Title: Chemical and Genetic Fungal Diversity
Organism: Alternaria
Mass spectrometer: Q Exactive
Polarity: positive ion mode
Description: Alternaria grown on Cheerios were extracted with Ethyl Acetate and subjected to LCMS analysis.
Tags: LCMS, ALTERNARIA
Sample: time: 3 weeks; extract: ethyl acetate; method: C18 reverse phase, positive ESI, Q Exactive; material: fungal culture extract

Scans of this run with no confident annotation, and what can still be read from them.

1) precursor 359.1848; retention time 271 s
(95.085,29) C7H11+
(109.101,40) C8H13+
(145.101,80) C11H13+
(157.101,29) C12H13+
(159.117,75) C12H15+
(173.132,53) C13H17+
(177.088,34)
(187.148,48) C14H19+
(201.127,42) C14H17O+
(215.143,81) C15H19O+
(226.107,27)
(243.138,37) C16H19O2+
(247.060,40) C13H11O5+
(257.044,100)
(275.055,34)
(323.163,28) C21H23O3+
(341.174,52) C21H25O4+
(359.185,97) C21H27O5+ precursor
Call: Ion formula C21H27O5+; adduct and structure open.

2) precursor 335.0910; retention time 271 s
(60.045,4)
(86.096,10)
(161.096,2)
(194.117,5)
(222.112,9)
(261.123,4)
(270.042,3)
(288.052,2)
(289.085,3)
(291.065,3)
(293.057,3)
(299.070,10) C20H11O3+
(300.076,3)
(317.080,100) C20H13O4+
(318.084,11)
(335.091,31) C20H15O5+ precursor
Call: Likely formula C20H14O5 ([M+H]+, ion C20H15O5+). A better scan would help confirm this.
Structure candidates for C20H14O5 [M+H]+, most likely first: O=C1C=Cc2c3c4c(c(O)ccc4c4ccc(O)c1c24)C(O)CC3O (in silico): 0.07; O=C1CC2C(=C3c4c2ccc(O)c4C(=O)CC3O)c2cccc(O)c21 (in silico): 0.03; none of these: 0.90

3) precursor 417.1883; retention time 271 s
(58.065,6)
(134.096,2)
(267.031,2)
(313.174,2)
(399.177,100) C21H28NaO6+
(400.180,14)
(417.187,77) C21H30NaO7+ precursor
Call: Best ion formula, uncertain: C21H30NaO7+.

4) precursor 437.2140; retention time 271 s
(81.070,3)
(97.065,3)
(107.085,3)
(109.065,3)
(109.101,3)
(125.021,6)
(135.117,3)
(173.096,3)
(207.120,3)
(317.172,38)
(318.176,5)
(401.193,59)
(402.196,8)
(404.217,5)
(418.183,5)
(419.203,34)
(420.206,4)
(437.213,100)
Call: Best ion formula, uncertain: C22H30N4NaO4+. Another ion of the same compound would help confirm this.

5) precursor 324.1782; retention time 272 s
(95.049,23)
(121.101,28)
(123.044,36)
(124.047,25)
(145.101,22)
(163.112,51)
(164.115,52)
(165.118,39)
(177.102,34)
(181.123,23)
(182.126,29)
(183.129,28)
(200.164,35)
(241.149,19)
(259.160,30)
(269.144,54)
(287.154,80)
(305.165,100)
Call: Best ion formula, uncertain: C15H27NNaO5+. A better scan would help confirm this. Much of the strong signal is not assigned to this ion.

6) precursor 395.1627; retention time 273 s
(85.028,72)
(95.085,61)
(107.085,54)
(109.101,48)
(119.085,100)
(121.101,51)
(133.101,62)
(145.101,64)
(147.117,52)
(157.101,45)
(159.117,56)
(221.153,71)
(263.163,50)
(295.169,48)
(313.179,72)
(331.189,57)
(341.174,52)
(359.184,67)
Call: Fragments with one fitting formula: 159.117 C12H15+, 157.101 C12H13+, 147.117 C11H15+, 145.101 C11H13+, 119.085 C9H11+, 109.101 C8H13+, 107.085 C8H11+, 95.085 C7H11+, 85.028 C4H5O2+.

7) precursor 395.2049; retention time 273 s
(85.028,59) C4H5O2+
(95.085,46) C7H11+
(107.085,45) C8H11+
(119.085,100) C9H11+
(121.101,43)
(133.101,48)
(145.101,53) C11H13+
(147.117,51) C11H15+
(154.050,41)
(157.101,45) C12H13+
(159.117,42) C12H15+
(221.153,74) C14H21O2+
(263.164,62) C16H23O3+
(313.180,56) C20H25O3+
(331.190,56) C20H27O4+
(341.174,54) C21H25O4+
(359.184,59) C21H27O5+
(395.205,42) C21H31O7+ precursor
Call: Best ion formula, uncertain: C21H31O7+. A better scan would help confirm this.
Structure candidates for C21H30O7 [M+H]+, most likely first: Emerone C, Cc1oc(=O)c2c(c1C)OC1(C)C(C2)C(C)C(C)(O)OC1C(O)C(=O)C(C)C: 0.24; none of these: 0.76

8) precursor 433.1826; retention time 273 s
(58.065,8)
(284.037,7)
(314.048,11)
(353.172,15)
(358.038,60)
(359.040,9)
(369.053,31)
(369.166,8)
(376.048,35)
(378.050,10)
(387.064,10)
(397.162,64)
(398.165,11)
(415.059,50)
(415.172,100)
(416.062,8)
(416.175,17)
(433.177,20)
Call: Best ion formula, uncertain: C21H30NaO8+.
